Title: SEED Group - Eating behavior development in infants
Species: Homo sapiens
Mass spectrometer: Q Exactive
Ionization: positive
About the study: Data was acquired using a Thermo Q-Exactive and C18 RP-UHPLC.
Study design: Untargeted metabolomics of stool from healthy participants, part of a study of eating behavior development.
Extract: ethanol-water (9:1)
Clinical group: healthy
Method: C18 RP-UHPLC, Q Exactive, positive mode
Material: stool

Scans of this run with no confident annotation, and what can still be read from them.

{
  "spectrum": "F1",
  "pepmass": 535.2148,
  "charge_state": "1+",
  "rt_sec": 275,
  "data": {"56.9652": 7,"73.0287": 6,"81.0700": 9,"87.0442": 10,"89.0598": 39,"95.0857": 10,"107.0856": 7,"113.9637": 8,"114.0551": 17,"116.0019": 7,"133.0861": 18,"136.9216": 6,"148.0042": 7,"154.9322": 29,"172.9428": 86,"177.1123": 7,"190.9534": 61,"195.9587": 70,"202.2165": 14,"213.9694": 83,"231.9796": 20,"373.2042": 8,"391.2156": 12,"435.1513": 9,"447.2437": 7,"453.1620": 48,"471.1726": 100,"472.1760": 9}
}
Fragments with one fitting formula: 114.0551 C5H8NO2+, 95.0857 C7H11+, 89.0598 C4H9O2+. No formula scored well. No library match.

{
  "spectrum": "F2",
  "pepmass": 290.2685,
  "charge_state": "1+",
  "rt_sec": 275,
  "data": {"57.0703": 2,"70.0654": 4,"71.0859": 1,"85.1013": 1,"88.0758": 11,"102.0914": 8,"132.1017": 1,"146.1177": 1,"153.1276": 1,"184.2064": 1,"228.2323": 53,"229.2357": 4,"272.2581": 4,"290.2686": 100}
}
Fragments: 228.2323 C14H30NO+, 88.0758 C4H10NO+. Likely 2-[decyl-[2-(2-hydroxyethoxy)ethyl]amino]ethanol, CCCCCCCCCCN(CCO)CCOCCO or a close isomer (C16H35NO3, [M+H]+). Class: Organonitrogen compounds. Estimated probability 0.73.
Ranked candidates for C16H35NO3 [M+H]+: 0.73 2-[decyl-[2-(2-hydroxyethoxy)ethyl]amino]ethanol, CCCCCCCCCCN(CCO)CCOCCO; 0.27 other

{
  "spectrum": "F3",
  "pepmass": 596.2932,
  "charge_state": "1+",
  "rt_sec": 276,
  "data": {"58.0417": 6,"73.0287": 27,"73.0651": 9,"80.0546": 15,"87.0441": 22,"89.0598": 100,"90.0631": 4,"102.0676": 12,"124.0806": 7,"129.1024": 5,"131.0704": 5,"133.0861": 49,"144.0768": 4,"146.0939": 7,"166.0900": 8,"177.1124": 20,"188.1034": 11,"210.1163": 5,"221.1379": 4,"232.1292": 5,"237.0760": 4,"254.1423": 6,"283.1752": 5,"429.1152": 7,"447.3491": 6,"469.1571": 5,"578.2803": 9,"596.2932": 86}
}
Fragments with one fitting formula: 89.0598 C4H9O2+, 87.0441 C4H7O2+, 73.0287 C3H5O2+. No formula scored well. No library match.

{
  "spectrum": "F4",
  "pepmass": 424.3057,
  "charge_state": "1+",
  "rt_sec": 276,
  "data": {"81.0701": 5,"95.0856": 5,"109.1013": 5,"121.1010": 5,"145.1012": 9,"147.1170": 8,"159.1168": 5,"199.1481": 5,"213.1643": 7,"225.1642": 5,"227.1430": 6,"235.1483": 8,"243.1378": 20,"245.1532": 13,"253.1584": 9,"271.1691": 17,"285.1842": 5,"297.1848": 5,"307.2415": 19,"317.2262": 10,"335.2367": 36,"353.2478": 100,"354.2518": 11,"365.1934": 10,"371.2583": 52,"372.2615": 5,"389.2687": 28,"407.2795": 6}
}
Mass differences fit H2O + NH3 to 389.2687. Likely 3-alpha-7-beta-12-keto, CC(CCC(=O)O)C1CCC2C3C(O)CC4CC(O)CCC4(C)C3CC(=O)C12C or a close isomer (C24H38O5, [M+NH4]+). Class: Steroids and steroid derivatives. Estimated probability 0.82.
Ranked candidates for C24H38O5 [M+NH4]+: 0.45 3-alpha-7-beta-12-keto, CC(CCC(=O)O)C1CCC2C3C(O)CC4CC(O)CCC4(C)C3CC(=O)C12C; 0.05 CC(CCC(=O)O)C1CCC2C3C(=O)C(O)C4CC(O)CCC4(C)C3CCC12C; 0.04 3alpha,12beta-Dihydroxy-11-oxo-5beta-cholan-24-oic Acid, CC(CCC(=O)O)C1CCC2C3CCC4CC(O)CCC4(C)C3C(=O)C(O)C12C; 0.03 CC(CCC(=O)O)C1CCC2C3OC(=O)CC4CC(O)CCC4(C)C3CCC12C; 0.03 CC(CCC(=O)O)C1CC(=O)C2C3CCC4CC(O)CCC4(C)C3CC(O)C12C; 0.40 other

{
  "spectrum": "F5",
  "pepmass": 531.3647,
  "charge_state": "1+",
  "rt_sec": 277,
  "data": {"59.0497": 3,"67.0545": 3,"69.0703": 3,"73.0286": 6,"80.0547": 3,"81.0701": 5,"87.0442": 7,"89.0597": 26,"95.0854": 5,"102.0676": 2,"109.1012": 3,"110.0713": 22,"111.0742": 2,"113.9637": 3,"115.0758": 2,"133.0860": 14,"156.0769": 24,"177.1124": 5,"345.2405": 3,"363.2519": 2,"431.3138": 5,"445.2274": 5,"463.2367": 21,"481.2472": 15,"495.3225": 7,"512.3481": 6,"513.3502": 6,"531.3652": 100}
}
Fragments with one fitting formula: 156.0769 C6H10N3O2+, 110.0713 C5H8N3+, 89.0597 C4H9O2+. No formula scored well. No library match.

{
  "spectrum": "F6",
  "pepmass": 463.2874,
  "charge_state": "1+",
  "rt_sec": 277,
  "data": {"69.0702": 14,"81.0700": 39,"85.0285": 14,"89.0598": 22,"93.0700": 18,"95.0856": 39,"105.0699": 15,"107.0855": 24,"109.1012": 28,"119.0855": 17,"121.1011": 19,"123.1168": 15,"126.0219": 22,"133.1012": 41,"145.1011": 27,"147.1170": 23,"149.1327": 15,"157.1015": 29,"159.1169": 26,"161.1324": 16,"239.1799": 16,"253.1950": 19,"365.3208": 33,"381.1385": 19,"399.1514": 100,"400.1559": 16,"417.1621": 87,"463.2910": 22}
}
Ion formula probably C27H43O4S+. This ion alone may not settle the call. Estimated probability 0.53.

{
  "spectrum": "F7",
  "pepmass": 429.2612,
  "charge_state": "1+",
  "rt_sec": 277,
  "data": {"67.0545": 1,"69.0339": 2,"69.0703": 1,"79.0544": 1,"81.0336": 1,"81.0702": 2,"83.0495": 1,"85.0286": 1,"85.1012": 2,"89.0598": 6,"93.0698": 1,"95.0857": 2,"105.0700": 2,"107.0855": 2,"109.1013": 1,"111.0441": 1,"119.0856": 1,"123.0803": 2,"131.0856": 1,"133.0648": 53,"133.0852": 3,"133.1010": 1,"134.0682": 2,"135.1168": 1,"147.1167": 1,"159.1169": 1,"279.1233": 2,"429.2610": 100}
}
Ion formula probably C24H38NaO5+. Estimated probability 0.51.

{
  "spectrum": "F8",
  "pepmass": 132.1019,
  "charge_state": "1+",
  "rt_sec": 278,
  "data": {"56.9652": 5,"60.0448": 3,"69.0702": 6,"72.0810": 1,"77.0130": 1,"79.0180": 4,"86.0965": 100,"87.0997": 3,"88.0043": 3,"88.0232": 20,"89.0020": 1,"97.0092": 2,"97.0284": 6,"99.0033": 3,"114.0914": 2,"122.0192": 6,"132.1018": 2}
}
Mass differences fit CH2O2 to 86.0965. [M+H]+ of C6H13NO2; a weak lead is Leucine, CC(C)CC(N)C(=O)O or something close to it. Class: Carboxylic acids and derivatives. Estimated probability 0.50.
Ranked candidates for C6H13NO2 [M+H]+: 0.50 Leucine, CC(C)CC(N)C(=O)O; 0.08 Isoleucine, CCC(C)C(N)C(=O)O; 0.03 Norleucine, CCCCC(N)C(=O)O; 0.39 other

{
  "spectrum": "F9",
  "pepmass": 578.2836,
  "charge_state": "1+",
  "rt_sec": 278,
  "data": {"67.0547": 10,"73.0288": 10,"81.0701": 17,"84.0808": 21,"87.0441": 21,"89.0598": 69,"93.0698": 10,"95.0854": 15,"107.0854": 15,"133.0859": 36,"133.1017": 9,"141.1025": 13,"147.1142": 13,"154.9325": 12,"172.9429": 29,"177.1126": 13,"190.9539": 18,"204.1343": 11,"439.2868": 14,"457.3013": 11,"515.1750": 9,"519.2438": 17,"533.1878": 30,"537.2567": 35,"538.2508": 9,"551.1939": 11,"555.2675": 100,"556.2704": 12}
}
Ion formula probably C26H44NO13+. A better scan would help confirm this. Estimated probability 0.67.

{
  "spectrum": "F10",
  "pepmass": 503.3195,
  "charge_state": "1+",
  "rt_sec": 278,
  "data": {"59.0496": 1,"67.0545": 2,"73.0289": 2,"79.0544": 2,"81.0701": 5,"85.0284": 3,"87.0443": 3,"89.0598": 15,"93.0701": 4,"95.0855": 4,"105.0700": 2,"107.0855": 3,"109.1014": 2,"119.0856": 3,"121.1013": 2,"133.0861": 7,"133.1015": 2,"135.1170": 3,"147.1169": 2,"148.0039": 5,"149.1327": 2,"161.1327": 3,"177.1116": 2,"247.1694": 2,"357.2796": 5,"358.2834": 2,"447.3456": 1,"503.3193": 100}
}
Fragments with one fitting formula: 95.0855 C7H11+, 89.0598 C4H9O2+, 81.0701 C6H9+. Ranked ion formulas (unconfirmed): C26H47O9+, score 0.36. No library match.

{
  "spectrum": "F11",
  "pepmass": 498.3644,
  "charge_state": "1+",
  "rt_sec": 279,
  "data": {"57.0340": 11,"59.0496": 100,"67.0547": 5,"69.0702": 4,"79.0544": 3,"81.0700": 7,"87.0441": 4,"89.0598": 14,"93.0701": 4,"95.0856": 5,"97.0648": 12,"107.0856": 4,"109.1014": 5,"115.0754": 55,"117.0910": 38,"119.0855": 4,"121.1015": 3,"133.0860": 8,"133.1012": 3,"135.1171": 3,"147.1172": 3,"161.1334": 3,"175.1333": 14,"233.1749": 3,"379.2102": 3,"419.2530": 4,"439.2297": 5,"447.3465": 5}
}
Assigned ions: 175.1333 C9H19O3+, 117.0910 C6H13O2+, 115.0754 C6H11O2+, 97.0648 C6H9O+, 89.0598 C4H9O2+, 59.0496 C3H7O+. C24H52NO9+; most likely C24H48O9 as [M+NH4]+. No structure assigned. Class: Organooxygen compounds. Estimated probability 0.84.

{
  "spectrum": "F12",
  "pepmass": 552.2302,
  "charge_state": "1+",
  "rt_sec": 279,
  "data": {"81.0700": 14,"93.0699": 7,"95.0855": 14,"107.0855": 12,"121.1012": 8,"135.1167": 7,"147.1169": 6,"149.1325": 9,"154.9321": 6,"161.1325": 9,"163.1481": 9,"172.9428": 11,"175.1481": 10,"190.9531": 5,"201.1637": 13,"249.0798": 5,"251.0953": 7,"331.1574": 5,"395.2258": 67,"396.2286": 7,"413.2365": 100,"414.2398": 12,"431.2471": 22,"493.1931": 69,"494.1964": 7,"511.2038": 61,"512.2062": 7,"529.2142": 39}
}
Fragments with one fitting formula: 107.0855 C8H11+, 95.0855 C7H11+, 81.0700 C6H9+. No formula scored well. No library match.

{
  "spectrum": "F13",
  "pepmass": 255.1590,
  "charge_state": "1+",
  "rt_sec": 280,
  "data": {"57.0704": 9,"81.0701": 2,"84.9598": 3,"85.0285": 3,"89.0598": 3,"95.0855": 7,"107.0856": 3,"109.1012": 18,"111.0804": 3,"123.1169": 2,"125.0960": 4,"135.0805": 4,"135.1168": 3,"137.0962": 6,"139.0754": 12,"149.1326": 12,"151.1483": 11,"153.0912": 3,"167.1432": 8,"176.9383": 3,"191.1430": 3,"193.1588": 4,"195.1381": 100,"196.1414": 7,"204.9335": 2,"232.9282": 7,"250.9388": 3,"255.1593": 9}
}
Mass differences fit C2H4O2 to 195.1381, C6H10O4 to 109.1012. C14H23O4+; most likely C14H22O4 as [M+H]+. No structure assigned. Estimated probability 0.90.

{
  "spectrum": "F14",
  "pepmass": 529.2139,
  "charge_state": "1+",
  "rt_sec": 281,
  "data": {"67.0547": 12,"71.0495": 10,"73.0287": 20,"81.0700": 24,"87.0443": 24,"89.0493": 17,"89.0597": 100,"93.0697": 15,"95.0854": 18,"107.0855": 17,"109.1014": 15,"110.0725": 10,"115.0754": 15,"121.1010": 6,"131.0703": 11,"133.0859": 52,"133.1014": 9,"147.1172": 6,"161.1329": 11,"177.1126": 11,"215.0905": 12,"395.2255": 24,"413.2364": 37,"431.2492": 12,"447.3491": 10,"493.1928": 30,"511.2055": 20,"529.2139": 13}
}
Mass differences fit H2O to 511.2055, 2 H2O to 493.1928. Fragments with one fitting formula: 89.0597 C4H9O2+, 87.0443 C4H7O2+, 81.0700 C6H9+. Ranked ion formulas (unconfirmed): C23H37N4O6S2+, score 0.10. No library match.

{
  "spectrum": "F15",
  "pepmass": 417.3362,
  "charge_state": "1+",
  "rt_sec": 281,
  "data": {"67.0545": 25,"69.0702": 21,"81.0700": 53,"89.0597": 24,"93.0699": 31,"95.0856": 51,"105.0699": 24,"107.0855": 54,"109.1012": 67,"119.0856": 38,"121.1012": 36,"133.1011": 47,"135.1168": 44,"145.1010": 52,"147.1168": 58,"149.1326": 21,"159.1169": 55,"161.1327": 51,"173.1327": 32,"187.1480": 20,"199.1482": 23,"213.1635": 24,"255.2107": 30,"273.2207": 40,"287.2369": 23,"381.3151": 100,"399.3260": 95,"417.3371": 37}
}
Mass differences fit H2O to 399.3260, 2 H2O to 381.3151. Fragments: 399.3260 C27H43O2+, 381.3151 C27H41O+, 147.1168 C11H15+, 109.1012 C8H13+. C27H45O3+; most likely C27H48O5 as [M+H-2H2O]+. No structure assigned. Class: Steroids and steroid derivatives. Estimated probability 0.88.
Ranked candidates for C27H48O5 [M+H-2H2O]+: 0.06 CC(CO)CC(O)CC(C)C1CCC2C3C(O)CC4CC(O)CCC4(C)C3CC(O)C12C; 0.05 Latimerol, CC(CCCC(CO)CO)C1CCC2C3C(O)CC4CC(O)CCC4(C)C3CC(O)C12C; 0.04 5beta-Bufol, CC(CCCC(C)(O)CO)C1CCC2C3C(O)CC4CC(O)CCC4(C)C3CC(O)C12C; 0.85 other

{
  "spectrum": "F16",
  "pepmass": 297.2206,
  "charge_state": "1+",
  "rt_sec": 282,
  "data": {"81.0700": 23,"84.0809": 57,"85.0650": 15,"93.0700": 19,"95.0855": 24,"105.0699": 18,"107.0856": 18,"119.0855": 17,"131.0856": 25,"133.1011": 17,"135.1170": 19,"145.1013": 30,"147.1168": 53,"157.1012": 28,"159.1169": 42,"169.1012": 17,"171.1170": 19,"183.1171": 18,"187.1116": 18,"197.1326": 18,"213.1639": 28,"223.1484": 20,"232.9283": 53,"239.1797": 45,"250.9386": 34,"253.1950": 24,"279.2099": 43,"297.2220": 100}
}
Mass differences fit H2O to 279.2099. Fragments with one fitting formula: 159.1169 C12H15+, 147.1168 C11H15+, 84.0809 C5H10N+. No formula scored well. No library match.

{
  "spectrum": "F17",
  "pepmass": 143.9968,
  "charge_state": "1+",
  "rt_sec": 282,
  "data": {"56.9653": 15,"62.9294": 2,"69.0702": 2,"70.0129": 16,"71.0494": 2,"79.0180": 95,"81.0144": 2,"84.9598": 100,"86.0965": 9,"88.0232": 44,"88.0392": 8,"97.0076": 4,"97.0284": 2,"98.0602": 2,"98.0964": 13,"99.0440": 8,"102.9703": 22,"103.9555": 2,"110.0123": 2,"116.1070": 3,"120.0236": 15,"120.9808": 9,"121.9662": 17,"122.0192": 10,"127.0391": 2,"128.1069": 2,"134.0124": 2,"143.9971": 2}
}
Fragments with one fitting formula: 79.0180 C5H3O+. No formula scored well. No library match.

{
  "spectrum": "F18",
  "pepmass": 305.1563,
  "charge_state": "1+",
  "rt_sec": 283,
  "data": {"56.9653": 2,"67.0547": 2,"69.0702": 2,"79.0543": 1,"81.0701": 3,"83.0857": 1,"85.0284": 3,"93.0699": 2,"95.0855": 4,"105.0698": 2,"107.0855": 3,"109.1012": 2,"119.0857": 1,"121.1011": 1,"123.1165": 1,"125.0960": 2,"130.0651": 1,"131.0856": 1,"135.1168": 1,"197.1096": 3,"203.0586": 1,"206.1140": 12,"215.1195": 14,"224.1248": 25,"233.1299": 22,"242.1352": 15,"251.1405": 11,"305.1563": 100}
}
Composition C12H26NaO7+; not identified further. This ion alone may not settle the call.

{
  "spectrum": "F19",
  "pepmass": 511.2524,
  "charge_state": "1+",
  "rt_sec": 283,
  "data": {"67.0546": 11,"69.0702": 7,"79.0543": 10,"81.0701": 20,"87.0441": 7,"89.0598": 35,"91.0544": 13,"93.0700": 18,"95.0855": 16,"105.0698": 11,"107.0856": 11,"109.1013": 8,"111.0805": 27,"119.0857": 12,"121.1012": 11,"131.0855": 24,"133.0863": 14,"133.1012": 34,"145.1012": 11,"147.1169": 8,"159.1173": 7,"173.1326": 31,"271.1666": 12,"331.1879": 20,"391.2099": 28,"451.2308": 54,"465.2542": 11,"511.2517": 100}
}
Mass differences fit C2H4O2 to 451.2308, C6H12O6 to 331.1879. C24H40NaO10+; most likely C24H40O10 as [M+Na]+. No structure assigned. A better scan would help confirm this. Estimated probability 0.80.
